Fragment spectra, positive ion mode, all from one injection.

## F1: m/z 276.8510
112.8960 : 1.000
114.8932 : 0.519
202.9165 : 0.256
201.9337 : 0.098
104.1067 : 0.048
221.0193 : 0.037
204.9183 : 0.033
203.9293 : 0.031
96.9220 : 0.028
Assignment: Reads as inorganic or metal-containing ion. Estimated probability 0.65. Retention 32 s.

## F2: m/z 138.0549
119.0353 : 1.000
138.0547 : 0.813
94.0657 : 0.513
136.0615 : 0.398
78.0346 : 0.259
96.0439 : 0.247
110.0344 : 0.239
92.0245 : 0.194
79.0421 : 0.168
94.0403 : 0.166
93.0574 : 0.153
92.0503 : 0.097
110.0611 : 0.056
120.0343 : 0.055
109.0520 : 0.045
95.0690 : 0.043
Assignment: Composition C7H8NO2+; not identified further. Retention 38 s.

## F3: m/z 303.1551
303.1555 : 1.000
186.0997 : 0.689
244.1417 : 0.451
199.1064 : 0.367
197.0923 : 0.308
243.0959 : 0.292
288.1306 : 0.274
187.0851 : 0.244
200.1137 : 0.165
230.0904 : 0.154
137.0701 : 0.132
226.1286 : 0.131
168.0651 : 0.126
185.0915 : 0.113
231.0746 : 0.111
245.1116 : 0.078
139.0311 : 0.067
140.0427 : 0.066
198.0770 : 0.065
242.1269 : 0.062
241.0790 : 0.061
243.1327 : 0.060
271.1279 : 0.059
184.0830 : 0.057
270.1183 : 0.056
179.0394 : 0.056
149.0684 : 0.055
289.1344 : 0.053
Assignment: [M+H]+ of C13H22N2O6; a weak lead is COC1=C(NCC(C)O)CC(O)(CO)CC1=NCC(=O)O or something close to it. Estimated probability 0.52. Retention 38 s.
Candidates for C13H22N2O6 [M+H]+, with the chance of each: 0.30 Palythinol, COC1=C(NC(C)CO)CC(O)(CO)CC1=NCC(=O)O; 0.19 COC1=C(NCC(C)O)CC(O)(CO)CC1=NCC(=O)O; 0.09 CN=C1CC(O)(CO)CC(NC(C(=O)O)C(C)O)=C1OC; 0.42 none of these

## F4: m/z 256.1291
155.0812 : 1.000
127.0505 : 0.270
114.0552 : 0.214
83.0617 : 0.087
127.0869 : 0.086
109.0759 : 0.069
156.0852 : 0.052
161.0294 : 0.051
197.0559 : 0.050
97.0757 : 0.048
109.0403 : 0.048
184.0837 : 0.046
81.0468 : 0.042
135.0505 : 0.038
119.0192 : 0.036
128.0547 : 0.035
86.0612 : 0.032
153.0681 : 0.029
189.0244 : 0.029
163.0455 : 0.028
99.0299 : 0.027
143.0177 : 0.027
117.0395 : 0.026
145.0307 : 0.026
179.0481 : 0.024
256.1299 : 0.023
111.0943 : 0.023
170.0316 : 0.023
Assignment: Ion C11H18N3O4+, likely [M+H]+ of C11H17N3O4; structure open. Estimated probability 0.78. Retention 49 s.

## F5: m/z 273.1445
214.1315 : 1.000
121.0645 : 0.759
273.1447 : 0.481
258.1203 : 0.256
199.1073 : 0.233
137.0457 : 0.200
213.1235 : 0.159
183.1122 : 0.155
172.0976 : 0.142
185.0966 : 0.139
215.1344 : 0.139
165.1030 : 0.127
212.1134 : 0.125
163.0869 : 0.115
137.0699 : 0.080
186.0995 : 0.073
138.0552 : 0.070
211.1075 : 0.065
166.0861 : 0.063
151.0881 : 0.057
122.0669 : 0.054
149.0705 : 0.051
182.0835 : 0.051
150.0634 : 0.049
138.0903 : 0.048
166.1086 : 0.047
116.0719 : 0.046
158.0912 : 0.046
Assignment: [M+H]+ of C12H20N2O5; best candidate, uncertain: CCNC1=C(OC)C(=NCC(=O)O)CC(O)(CO)C1. Class: Carboxylic acids and derivatives. Estimated probability 0.52. Retention 54 s.
Candidates for C12H20N2O5 [M+H]+, with the chance of each: 0.52 CCNC1=C(OC)C(=NCC(=O)O)CC(O)(CO)C1; 0.48 none of these

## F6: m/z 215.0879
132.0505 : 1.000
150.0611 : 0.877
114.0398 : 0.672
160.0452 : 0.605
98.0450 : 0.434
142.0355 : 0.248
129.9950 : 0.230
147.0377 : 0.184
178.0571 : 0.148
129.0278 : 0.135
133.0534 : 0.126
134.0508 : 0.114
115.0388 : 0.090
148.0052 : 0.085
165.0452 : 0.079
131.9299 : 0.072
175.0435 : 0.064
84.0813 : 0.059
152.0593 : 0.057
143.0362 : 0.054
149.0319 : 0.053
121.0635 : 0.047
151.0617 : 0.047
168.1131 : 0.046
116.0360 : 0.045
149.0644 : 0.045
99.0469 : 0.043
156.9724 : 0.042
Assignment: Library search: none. No confident formula. Retention 60 s.

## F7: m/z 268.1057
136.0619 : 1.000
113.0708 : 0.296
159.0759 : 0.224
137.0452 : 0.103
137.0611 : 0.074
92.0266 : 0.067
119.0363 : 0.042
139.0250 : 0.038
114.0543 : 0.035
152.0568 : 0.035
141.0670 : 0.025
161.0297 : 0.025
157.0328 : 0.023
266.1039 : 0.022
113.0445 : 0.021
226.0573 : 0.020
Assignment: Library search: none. No confident formula. By mass alone: 159.0759 C6H11N2O3+, 136.0619 C5H6N5+, 113.0708 C5H9N2O+. Often a marker: 136.0619 (protonated adenine); isomers are possible. Retention 64 s.

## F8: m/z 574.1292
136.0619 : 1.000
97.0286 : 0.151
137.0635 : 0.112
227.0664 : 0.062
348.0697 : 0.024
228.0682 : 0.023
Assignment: Ion C19H25N7O12P+, likely [M+H]+ of C19H24N7O12P; structure open. Estimated probability 0.99. Retention 112 s.
Candidates for C19H24N7O12P [M+H]+, with the chance of each: 0.25 Nc1ncnc2c1ncn2C1OC(CO)C(OP(=O)(O)OCC2OC(n3ccc(=O)[nH]c3=O)C(O)C2O)C1O; 0.17 Uridylyladenosine, Nc1ncnc2c1ncn2C1OC(COP(=O)(O)OC2C(CO)OC(n3ccc(=O)[nH]c3=O)C2O)C(O)C1O; 0.58 none of these

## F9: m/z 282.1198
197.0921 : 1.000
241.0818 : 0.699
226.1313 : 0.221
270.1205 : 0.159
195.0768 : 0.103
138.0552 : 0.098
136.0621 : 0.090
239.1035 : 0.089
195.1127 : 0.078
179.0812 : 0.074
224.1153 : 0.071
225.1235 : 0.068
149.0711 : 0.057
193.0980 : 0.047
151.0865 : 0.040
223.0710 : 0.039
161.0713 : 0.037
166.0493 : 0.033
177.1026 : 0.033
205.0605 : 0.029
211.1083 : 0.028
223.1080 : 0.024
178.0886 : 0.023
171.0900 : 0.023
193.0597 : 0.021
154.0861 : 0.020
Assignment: Ion formula probably C11H16N5O4+. Estimated probability 0.71. Retention 121 s.

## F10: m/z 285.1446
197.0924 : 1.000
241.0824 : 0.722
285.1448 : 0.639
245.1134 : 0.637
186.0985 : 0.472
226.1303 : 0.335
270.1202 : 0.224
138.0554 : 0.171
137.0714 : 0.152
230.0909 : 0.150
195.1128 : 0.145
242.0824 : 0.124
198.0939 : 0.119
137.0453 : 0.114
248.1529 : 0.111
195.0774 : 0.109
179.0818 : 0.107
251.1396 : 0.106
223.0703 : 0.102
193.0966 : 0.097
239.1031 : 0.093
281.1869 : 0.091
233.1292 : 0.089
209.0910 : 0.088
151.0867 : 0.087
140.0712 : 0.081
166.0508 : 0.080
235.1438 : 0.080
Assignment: Ion C13H21N2O5+, likely [M+H]+ of C13H20N2O5; structure open. Estimated probability 0.82. Retention 138 s.
Candidates for C13H20N2O5 [M+H]+, with the chance of each: 0.45 Palythene, CC=CNC1=C(OC)C(=NCC(=O)O)CC(O)(CO)C1; 0.55 none of these

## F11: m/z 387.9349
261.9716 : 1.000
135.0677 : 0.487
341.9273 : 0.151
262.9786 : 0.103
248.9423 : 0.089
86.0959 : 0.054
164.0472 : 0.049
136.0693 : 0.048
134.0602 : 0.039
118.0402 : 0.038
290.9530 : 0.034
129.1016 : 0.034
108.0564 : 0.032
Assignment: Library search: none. Formula candidates: C11H13BrCl2NO5+ (73% of fragment height). By mass alone: 86.0959 C5H12N+. Retention 165 s.

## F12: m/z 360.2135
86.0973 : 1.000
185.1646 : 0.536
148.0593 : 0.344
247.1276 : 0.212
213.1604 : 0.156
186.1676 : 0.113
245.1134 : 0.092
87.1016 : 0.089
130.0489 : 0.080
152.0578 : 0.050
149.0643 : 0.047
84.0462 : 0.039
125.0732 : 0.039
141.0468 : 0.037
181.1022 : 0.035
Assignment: Ion formula probably C16H30N3O6+. This scan alone may not settle the call. Estimated probability 0.55. Retention 175 s.
Candidates for C16H29N3O6 [M+H]+, with the chance of each: 0.11 Leu-Val-Glu, CC(C)CC(N)C(=O)NC(C(=O)NC(CCC(=O)O)C(=O)O)C(C)C; 0.03 Ile-Val-Glu, CCC(C)C(N)C(=O)NC(C(=O)NC(CCC(=O)O)C(=O)O)C(C)C; 0.03 Val-Leu-Glu, CC(C)CC(NC(=O)C(N)C(C)C)C(=O)NC(CCC(=O)O)C(=O)O; 0.83 none of these

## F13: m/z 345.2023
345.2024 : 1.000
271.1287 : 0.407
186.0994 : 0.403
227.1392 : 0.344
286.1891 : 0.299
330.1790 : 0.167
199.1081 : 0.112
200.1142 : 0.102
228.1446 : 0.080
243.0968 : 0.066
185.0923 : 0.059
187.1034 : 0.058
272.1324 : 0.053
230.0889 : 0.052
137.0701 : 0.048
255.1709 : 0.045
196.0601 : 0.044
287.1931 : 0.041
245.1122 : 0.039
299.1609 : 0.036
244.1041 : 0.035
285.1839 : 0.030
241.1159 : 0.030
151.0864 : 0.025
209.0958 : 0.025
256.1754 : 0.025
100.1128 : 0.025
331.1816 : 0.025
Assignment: Ion C16H29N2O6+, likely [M+H]+ of C16H28N2O6; structure open. Estimated probability 0.83. Retention 178 s.

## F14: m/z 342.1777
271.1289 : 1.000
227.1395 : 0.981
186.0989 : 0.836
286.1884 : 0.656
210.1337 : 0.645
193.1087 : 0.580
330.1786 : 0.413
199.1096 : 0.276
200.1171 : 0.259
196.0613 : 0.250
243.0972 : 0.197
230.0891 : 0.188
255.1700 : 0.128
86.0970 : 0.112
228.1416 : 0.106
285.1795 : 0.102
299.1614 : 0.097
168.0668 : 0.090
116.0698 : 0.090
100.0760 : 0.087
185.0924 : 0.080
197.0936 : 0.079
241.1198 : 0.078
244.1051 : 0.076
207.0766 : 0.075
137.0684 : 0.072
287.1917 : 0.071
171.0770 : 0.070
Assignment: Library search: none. No confident formula. By mass alone: 100.0760 C5H10NO+, 86.0970 C5H12N+. Retention 179 s.

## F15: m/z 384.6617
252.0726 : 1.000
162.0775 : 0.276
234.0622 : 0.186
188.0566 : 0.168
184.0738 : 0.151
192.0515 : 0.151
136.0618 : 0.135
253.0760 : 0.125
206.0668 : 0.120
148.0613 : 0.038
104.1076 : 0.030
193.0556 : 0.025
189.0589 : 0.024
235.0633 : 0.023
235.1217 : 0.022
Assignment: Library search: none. No confident formula. By mass alone: 162.0775 C7H8N5+, 136.0618 C5H6N5+. Retention 181 s.

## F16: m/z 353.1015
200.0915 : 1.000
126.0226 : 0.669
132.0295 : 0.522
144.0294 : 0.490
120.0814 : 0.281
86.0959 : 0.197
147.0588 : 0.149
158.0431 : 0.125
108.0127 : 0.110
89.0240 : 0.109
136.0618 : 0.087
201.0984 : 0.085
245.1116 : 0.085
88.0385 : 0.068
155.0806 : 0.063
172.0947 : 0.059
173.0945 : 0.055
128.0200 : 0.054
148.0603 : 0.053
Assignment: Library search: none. No confident formula. By mass alone: 144.0294 C5H6NO4+, 136.0618 C5H6N5+, 86.0959 C5H12N+. Often a marker: 86.0959 (leucine or isoleucine immonium); isomers are possible. Retention 183 s.

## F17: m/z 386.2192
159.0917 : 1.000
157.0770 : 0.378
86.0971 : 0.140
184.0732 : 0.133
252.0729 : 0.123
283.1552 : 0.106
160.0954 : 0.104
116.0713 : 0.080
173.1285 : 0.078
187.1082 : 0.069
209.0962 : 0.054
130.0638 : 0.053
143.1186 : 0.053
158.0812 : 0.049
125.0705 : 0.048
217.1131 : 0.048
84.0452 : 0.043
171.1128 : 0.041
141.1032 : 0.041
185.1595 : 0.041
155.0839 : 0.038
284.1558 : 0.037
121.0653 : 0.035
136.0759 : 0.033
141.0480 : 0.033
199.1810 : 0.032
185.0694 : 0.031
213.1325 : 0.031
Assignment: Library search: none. No confident formula. By mass alone: 173.1285 C8H17N2O2+, 159.0917 C10H11N2+. Often a marker: 159.0917 (tryptophan immonium); isomers are possible. Retention 185 s.

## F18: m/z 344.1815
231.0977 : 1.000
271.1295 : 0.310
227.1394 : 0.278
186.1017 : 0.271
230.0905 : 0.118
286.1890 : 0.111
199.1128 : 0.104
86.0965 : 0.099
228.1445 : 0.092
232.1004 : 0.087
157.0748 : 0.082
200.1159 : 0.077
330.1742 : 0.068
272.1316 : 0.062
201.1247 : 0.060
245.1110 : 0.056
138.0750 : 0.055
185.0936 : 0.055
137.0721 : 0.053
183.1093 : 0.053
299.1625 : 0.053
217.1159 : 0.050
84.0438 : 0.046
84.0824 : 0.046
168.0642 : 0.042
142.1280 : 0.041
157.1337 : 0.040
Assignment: Ion C15H26N3O6+, likely [M+H]+ of C15H25N3O6; structure open. Estimated probability 0.73. Retention 186 s.
Candidates for C15H25N3O6 [M+H]+, with the chance of each: 0.15 Ile-Asp-Pro, CCC(C)C(N)C(=O)NC(CC(=O)O)C(=O)N1CCCC1C(=O)O; 0.09 Leu-Asp-Pro, CC(C)CC(N)C(=O)NC(CC(=O)O)C(=O)N1CCCC1C(=O)O; 0.04 Ile-Pro-Asp, CCC(C)C(N)C(=O)N1CCCC1C(=O)NC(CC(=O)O)C(=O)O; 0.04 Leu-Pro-Asp, CC(C)CC(N)C(=O)N1CCCC1C(=O)NC(CC(=O)O)C(=O)O; 0.68 none of these

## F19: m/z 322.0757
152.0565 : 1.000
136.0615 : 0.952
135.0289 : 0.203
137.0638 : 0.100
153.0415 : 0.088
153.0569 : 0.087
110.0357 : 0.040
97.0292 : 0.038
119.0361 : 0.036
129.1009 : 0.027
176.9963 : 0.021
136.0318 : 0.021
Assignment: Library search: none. Formula candidates: C10H13N5NaO6+ (73% of fragment height). By mass alone: 136.0615 C5H6N5+. Often a marker: 136.0615 (protonated adenine); isomers are possible. Retention 192 s.

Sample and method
Organism or sample type: Gracilaria
Mass spectrometer: maXis
Preparation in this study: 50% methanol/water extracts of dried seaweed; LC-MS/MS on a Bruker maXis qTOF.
Sample metadata: material: seaweed thallus; extract: 50% methanol/water
Project: Macroalgae samples from Kona, HI
Tags: seaweed, macroalgae
Accession: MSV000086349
